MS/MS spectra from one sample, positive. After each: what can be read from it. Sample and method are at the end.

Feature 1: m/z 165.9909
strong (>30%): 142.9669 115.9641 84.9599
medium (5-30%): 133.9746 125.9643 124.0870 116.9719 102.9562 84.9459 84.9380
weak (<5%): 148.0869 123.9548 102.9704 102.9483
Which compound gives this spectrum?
Likely inorganic or metal-containing ion. Retention time: 7.9 min.

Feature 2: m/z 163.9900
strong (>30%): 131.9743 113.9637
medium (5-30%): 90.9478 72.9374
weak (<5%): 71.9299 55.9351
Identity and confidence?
Likely inorganic or metal-containing ion. Retention time: 8.0 min.

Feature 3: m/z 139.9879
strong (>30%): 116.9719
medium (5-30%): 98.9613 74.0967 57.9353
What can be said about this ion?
Likely inorganic or metal-containing ion. A better scan would help confirm this. Retention time: 8.1 min.

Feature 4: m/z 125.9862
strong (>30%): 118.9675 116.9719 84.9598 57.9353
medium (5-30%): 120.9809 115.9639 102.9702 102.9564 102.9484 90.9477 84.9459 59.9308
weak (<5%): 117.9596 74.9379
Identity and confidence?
Likely inorganic or metal-containing ion. Retention time: 8.0 min.

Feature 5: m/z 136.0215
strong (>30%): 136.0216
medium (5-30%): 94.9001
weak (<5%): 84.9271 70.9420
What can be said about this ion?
Likely inorganic or metal-containing ion. Retention time: 8.0 min.

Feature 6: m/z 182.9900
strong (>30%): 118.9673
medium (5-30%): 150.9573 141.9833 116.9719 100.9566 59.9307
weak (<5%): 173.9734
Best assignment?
Likely inorganic or metal-containing ion. Retention time: 8.2 min.

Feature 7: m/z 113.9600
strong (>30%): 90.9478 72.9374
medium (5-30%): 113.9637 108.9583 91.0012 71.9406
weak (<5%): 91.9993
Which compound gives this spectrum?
Likely inorganic or metal-containing ion. Retention time: 8.2 min.

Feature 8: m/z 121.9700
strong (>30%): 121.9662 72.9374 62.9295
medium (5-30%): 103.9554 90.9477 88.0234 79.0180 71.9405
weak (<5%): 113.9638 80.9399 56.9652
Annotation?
Likely inorganic or metal-containing ion. Retention time: 8.0 min.

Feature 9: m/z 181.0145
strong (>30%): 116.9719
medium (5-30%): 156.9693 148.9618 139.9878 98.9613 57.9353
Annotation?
Likely inorganic or metal-containing ion. Retention time: 7.9 min.

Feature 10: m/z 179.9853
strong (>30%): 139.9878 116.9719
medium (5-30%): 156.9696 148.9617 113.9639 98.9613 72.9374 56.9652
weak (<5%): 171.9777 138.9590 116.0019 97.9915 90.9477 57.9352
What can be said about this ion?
Likely iron adduct ion: FeC5H6N3O+. Retention time: 7.7 min.

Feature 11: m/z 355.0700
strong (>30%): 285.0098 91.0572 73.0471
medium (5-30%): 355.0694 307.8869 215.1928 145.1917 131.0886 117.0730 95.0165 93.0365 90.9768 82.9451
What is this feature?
Likely siloxane background ion. Retention time: 8.3 min.

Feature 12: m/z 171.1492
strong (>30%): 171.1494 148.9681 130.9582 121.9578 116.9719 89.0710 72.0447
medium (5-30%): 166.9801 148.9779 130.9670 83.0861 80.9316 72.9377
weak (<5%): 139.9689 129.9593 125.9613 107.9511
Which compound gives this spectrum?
Ion C9H19N2O+, likely [M+H]+ of C9H18N2O; structure open. Much of the strong signal is not assigned to this ion. Retention time: 7.9 min.

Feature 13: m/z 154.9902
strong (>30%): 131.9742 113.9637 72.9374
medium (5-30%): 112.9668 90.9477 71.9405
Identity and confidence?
Likely inorganic or metal-containing ion. Retention time: 7.9 min.

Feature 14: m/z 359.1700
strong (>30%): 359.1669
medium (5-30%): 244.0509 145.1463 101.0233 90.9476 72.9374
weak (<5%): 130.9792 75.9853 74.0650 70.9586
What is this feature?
Likely iron adduct ion: FeC17H35O2S+. A better scan would help confirm this. Retention time: 7.8 min.

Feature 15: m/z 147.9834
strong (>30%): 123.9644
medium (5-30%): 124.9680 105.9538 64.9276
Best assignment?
Likely inorganic or metal-containing ion. Retention time: 7.7 min.

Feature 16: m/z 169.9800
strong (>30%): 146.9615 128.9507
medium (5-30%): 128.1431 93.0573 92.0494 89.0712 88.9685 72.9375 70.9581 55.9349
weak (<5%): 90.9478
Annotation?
Likely inorganic or metal-containing ion. Retention time: 8.2 min.

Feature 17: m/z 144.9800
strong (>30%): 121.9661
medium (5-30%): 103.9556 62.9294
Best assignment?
Likely inorganic or metal-containing ion. A better scan would help confirm this. Retention time: 8.1 min.

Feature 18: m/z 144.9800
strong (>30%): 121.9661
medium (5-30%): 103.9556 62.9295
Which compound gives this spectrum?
Likely inorganic or metal-containing ion. A better scan would help confirm this. Retention time: 7.7 min.

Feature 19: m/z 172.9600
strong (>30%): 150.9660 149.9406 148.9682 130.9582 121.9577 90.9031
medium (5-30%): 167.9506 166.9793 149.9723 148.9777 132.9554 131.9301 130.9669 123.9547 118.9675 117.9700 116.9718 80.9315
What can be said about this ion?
Likely inorganic or metal-containing ion. Retention time: 8.0 min.

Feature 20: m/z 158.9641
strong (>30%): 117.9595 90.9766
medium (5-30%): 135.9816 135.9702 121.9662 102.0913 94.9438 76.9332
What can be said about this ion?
Likely inorganic or metal-containing ion. Retention time: 8.2 min.

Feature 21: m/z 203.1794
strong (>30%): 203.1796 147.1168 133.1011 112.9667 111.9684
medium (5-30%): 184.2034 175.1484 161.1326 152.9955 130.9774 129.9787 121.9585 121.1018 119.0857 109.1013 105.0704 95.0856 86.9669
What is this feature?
The ion is C15H23+. A better scan would help confirm this. Retention time: 7.7 min.

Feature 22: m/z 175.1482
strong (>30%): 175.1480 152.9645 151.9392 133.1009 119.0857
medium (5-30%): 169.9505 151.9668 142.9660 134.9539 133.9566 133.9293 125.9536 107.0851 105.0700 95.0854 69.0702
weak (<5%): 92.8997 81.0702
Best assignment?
Best ion formula, uncertain: C13H19+. Retention time: 8.0 min.

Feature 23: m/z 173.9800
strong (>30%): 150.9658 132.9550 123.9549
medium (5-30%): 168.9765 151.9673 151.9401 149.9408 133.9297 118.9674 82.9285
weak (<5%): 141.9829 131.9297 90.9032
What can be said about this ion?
Likely inorganic or metal-containing ion. Retention time: 7.9 min.

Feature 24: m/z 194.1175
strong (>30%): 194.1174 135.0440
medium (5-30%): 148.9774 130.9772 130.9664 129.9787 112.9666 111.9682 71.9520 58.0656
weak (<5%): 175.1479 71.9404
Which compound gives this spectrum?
Ion C11H16NO2+, likely [M]+ of C11H16NO2; structure open. Retention time: 7.9 min.
Ranked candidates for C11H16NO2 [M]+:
- 0.53 (4-carboxyphenyl)methyl-trimethylazanium, C[N+](C)(C)Cc1ccc(C(=O)O)cc1
- 0.47 other
Assigned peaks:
- 58.0656 = C3H8N+
- 135.0440 = C8H7O2+ (C3H9N lost)
- 194.1174 = C11H16NO2+ precursor

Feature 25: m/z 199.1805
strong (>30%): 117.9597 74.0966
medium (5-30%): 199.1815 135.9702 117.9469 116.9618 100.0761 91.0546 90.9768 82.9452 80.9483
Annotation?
Ion C11H23N2O+, likely [M+H]+ of C11H22N2O; structure open. Likely class: Organic carbonic acids and derivatives. A better scan would help confirm this. Retention time: 8.2 min.
Ranked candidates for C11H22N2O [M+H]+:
- 0.31 3-cyclohexyl-1,1-diethylurea, CCN(CC)C(=O)NC1CCCCC1
- 0.69 other
Assigned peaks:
- 74.0966 = C4H12N+
- 91.0546 = C7H7+
- 100.0761 = C5H10NO+ (C6H13N lost)
- 199.1815 = C11H23N2O+ precursor

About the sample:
Source: Rattus
Acquired on: Q Exactive
Preparation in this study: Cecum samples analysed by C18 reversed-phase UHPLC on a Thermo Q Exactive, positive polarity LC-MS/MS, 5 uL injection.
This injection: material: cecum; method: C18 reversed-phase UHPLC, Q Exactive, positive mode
Project: SEED - Rat Cecum
